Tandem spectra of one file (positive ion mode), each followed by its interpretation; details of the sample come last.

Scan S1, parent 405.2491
strong (>30%): 83.0855 [C6H11+] 97.1010 [C7H13+] 107.0842 125.0951 189.1131 [C9H17O4+] 217.1434 [C11H21O4+] 227.1288 [C12H19O4+] 245.1390 [C12H21O5+] 387.2397 [C20H35O7+]
medium (5-30%): 369.2299
Annotation: Ion formula probably C20H37O8+. Eluted at 209 s.

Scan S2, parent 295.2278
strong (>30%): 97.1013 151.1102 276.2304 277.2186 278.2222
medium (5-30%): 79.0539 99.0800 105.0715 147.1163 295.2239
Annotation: The ion is C18H31O3+. Eluted at 209 s.

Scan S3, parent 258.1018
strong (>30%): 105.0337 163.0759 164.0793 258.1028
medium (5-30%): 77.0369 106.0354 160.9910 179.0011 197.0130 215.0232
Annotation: Reads as calcium adduct ion (CaC10H20NO4+). Estimated probability 0.52. Eluted at 210 s.

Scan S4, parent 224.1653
strong (>30%): 125.0963 [C8H13O+] 134.0966 [C9H12N+] 143.1080 206.1560 224.1657 [precursor]
medium (5-30%): 105.0341 [C7H5O+] 120.0799 [C8H10N+] 144.1130 145.0888 [C10H11N+•] 188.1417
Annotation: Likely formula C13H21NO2 ([M+H]+, ion C13H22NO2+). This scan alone may not settle the call. Estimated probability 0.92. Eluted at 213 s.

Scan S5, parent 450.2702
strong (>30%): 125.0956 [C8H13O+] 227.1280 [C12H19O4+] 245.1395 [C12H21O5+] 397.2236 [C21H33O7+] 415.2326 [C21H35O8+]
medium (5-30%): 83.0851 [C6H11+] 97.1011 [C7H13+] 171.1036 [C12H13N+•] 189.1135 416.2436
Annotation: Ion formula probably C21H40NO9+. Eluted at 218 s.

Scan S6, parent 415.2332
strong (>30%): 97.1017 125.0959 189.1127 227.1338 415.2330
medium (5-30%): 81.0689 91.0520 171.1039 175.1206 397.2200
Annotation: Ion formula probably C21H35O8+. Eluted at 218 s.

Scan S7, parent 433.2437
strong (>30%): 97.1010 [C7H13+] 125.0965 [C8H13O+] 189.1123 [C9H17O4+] 227.1287 [C12H19O4+] 245.1390 [C12H21O5+] 397.2215 [C21H33O7+] 415.2364
medium (5-30%): 171.0979 228.1324 235.1336 [C14H19O3+]
Annotation: The ion is C21H37O9+. Likely class: Glycerolipids. Estimated probability 0.98. Eluted at 219 s.

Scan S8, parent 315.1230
strong (>30%): 149.0597 [C9H9O2+]
medium (5-30%): 85.0279 [C4H5O2+] 105.0335 [C7H5O+] 150.0646
weak (<5%): 93.0714 105.0718 113.0963 151.1111 270.1505 296.2632
Annotation: Tentatively Diethylene glycol dibenzoate, O=C(OCCOCCOC(=O)c1ccccc1)c1ccccc1 (C18H18O5, [M+H]+). This scan alone may not settle the call. Estimated probability 0.58. Eluted at 219 s.
Candidates for C18H18O5 [M+H]+, with the chance of each: Diethylene glycol dibenzoate, O=C(OCCOCCOC(=O)c1ccccc1)c1ccccc1 (0.58); other (0.42)

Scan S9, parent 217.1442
strong (>30%): 83.0849 [C6H11+] 97.1011 [C7H13+] 125.0951 [C8H13O+] 153.0917 [C9H13O2+] 171.1390 217.1444 [precursor]
medium (5-30%): 135.0793 171.1012 [C9H15O3+] 189.1131 [C9H17O4+] 199.1348
Annotation: Tentatively azelaic acid monoethyl ester, CCOC(=O)CCCCCCCC(=O)O (C11H20O4, [M+H]+). Estimated probability 0.52. Eluted at 220 s.
Candidates for C11H20O4 [M+H]+, with the chance of each: azelaic acid monoethyl ester, CCOC(=O)CCCCCCCC(=O)O (0.52); Undecanedioic acid, O=C(O)CCCCCCCCCC(=O)O (0.03); other (0.45)

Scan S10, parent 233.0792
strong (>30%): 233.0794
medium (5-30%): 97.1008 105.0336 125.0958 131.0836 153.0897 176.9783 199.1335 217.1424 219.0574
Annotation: Ion formula probably C11H14NaO4+. This scan alone may not settle the call. Eluted at 220 s.

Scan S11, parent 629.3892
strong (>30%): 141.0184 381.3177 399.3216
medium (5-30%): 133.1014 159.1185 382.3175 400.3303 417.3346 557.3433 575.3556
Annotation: Ion formula probably C33H57O11+. This scan alone may not settle the call. Eluted at 220 s.

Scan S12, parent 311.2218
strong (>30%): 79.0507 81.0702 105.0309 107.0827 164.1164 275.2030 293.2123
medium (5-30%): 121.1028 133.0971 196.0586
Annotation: The ion is C18H31O4+. Some main peaks are unassigned, so the spectrum may be mixed. Eluted at 222 s.

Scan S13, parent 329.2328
strong (>30%): 139.1122 [C9H15O+] 149.0591 [C9H9O2+] 157.1232 [C9H17O2+] 211.1352 293.2143
medium (5-30%): 83.0478 99.0800 [C6H11O+] 121.1021 [C9H13+] 125.0949 193.1214
Annotation: The ion is C18H33O5+. This scan alone may not settle the call. Estimated probability 0.94. Eluted at 222 s.
Candidates for C18H32O5 [M+H]+, with the chance of each: CCCCCC1CCCCCC(O)CC(O)C(O)C=CC(=O)O1 (0.09); Gliomasolide E, CCCCCC1CCCC(O)CC(O)CC(O)CC=CC(=O)O1 (0.05); other (0.86)

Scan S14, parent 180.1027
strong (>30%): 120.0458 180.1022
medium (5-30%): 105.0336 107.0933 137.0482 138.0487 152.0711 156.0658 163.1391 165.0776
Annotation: Likely formula C10H13NO2 ([M+H]+, ion C10H14NO2+). Eluted at 224 s.

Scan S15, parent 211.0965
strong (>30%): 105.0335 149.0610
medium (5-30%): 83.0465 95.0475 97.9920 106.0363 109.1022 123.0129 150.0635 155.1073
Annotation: The ion is C11H15O4+. This scan alone may not settle the call. Eluted at 225 s.

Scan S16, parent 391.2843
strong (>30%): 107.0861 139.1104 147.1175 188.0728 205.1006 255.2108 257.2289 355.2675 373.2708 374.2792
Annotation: The ion is C24H39O4+. Eluted at 226 s.

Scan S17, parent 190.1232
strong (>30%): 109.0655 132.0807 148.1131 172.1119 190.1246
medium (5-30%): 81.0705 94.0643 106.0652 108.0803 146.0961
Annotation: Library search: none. Formula candidates: C12H16NO+ (50% of fragment height). Top candidate: [M+H]+ of C12H15NO. If C12H16NO+: peaks explained: 172.1119 C12H14N+, 146.0961 C10H12N+, 132.0807 C9H10N+, 109.0655 C7H9O+, 108.0803 C7H10N+, 106.0652 C7H8N+, 94.0643 C6H8N+, 81.0705 C6H9+. Precursor loses H2O to 172.1119, C2H2O to 148.1131. Eluted at 226 s.

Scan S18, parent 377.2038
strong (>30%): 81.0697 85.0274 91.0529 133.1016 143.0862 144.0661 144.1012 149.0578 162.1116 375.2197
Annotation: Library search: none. Formula candidates: C15H29N4O7+ (74% of fragment height). Low-mass fragments fit 144.0661 C6H10NO3+, 143.0862 C11H11+, 133.1016 C10H13+, 81.0697 C6H9+. Eluted at 227 s.

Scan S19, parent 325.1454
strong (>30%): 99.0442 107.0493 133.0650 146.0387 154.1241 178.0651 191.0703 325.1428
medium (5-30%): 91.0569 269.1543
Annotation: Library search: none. Formula: undetermined. Low-mass fragments fit 107.0493 C7H7O+, 99.0442 C5H7O2+. Eluted at 227 s.

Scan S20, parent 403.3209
strong (>30%): 385.3106 [C26H41O2+]
medium (5-30%): 119.0873 129.0911 [C7H13O2+] 145.1007 [C11H13+] 161.1313 253.1966 349.2916 367.3022 386.3126 403.3220 [precursor]
Annotation: The ion is C26H43O3+. This scan alone may not settle the call. Estimated probability 0.98. Eluted at 228 s.

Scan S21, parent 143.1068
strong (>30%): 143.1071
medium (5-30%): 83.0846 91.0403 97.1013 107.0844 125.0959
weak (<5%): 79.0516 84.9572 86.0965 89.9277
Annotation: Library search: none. Formula: undetermined. Precursor loses H2O to 125.0959, 2 H2O to 107.0844, CH2O2 to 97.1013, C2H4O2 to 83.0846. Low-mass fragments fit 97.1013 C7H13+, 86.0965 C5H12N+. Eluted at 228 s.

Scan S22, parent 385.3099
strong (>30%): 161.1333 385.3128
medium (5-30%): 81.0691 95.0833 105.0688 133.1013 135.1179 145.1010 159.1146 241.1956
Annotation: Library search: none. Formula candidates: C26H41O2+ (47% of fragment height). Low-mass fragments fit 161.1333 C12H17+, 145.1010 C11H13+, 133.1013 C10H13+, 81.0691 C6H9+. Eluted at 229 s.

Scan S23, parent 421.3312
strong (>30%): 385.3120 [C26H41O2+]
medium (5-30%): 119.0860 [C9H11+] 175.1519 217.0966 225.1480 [C13H21O3+] 239.1769 386.3170 403.3190 [C26H43O3+] 419.2419 419.2756
Annotation: Likely formula C26H44O4 ([M+H]+, ion C26H45O4+). Estimated probability 0.74. Eluted at 229 s.
Candidates for C26H44O4 [M+H]+, with the chance of each: CCOC(=O)CCC(C)C1CCC2C3CCC4CC(O)CCC4(C)C3CC(O)C12C (0.09); Obeticholic acid, CCC1C(O)C2C3CCC(C(C)CCC(=O)O)C3(C)CCC2C2(C)CCC(O)CC12 (0.07); CCC1(O)CC2CC(O)CCC2(C)C2CCC3(C)C(C(C)CCC(=O)O)CCC3C21 (0.03); other (0.81)

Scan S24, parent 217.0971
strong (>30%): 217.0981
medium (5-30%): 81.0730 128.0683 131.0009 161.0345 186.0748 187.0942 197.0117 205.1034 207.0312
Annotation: Ion formula probably C12H13N2O2+. This scan alone may not settle the call. Eluted at 230 s.

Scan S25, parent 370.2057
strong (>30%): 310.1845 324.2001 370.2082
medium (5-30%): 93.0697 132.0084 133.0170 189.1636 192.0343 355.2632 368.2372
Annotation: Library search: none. Formula: undetermined. Precursor loses CH2O2 to 324.2001, C2H4O2 to 310.1845. Low-mass fragments fit 93.0697 C7H9+. Eluted at 230 s.

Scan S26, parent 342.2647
strong (>30%): 85.0281 [C4H5O2+] 107.0487 [C7H7O+] 342.2641 [precursor]
medium (5-30%): 86.0315 105.0310 133.0658 [C9H9O+] 150.0659 163.0747 [C10H11O2+] 164.0776 240.2357
Annotation: The ion is C19H36NO4+. This scan alone may not settle the call. Estimated probability 0.96. Eluted at 232 s.

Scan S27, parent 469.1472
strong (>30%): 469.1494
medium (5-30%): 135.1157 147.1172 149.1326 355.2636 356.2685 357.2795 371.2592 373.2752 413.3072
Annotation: Ion formula probably C23H26NaO9+. This ion alone may not settle the call. Eluted at 233 s.

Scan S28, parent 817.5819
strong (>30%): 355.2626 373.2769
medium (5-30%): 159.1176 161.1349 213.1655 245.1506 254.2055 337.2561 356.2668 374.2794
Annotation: Ion formula probably C48H81O10+. Eluted at 235 s.

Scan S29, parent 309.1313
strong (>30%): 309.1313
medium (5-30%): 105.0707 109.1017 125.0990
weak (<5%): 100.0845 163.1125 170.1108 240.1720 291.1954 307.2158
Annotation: Ion formula probably C14H22NaO6+. This ion alone may not settle the call. Eluted at 239 s.

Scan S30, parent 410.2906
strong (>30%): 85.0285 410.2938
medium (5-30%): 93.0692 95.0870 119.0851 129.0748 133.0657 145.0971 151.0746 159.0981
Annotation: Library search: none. Formula: undetermined. Low-mass fragments fit 145.0971 C6H13N2O2+, 119.0851 C9H11+, 93.0692 C7H9+, 85.0285 C4H5O2+. Eluted at 240 s.

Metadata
Species: Homo sapiens
Mass spectrometer: maXis
Study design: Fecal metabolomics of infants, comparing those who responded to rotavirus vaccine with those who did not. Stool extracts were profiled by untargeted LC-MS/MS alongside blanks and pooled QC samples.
Treatment: antibiotic use: <1 month
Cesarean delivery: No
Material: stool
Extract: 90% ethanol
Clinical group: rotavirus vaccine responder
Data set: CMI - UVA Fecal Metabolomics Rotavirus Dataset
Keywords: CMI, GNPS, Fecal, Metabolomics
